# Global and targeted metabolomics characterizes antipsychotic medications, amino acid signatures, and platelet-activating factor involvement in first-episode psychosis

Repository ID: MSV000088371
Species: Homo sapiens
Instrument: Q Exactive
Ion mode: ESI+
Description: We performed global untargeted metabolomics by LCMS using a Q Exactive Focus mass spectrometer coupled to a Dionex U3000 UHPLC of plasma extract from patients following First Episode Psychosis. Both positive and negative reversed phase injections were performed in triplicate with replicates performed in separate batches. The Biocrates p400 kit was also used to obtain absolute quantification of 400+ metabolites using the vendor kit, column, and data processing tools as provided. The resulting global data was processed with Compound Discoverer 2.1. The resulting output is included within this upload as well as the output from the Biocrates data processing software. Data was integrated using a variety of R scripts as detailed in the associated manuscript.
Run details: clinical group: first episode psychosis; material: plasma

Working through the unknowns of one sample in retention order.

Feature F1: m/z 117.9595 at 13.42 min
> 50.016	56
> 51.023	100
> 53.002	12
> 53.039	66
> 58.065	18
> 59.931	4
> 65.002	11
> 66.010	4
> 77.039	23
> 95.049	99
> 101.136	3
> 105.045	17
Not annotated.

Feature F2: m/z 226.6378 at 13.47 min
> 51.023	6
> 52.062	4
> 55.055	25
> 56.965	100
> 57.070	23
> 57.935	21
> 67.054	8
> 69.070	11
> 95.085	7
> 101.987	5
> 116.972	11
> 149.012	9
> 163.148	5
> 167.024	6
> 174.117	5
Not annotated.

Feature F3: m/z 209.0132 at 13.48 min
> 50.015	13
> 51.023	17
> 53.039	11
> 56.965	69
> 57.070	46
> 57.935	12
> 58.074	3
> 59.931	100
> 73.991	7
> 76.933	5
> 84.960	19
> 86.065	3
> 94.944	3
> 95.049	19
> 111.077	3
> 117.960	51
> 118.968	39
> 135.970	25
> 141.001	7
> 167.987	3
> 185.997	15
Reads as inorganic or metal-containing ion. (p = 0.80)
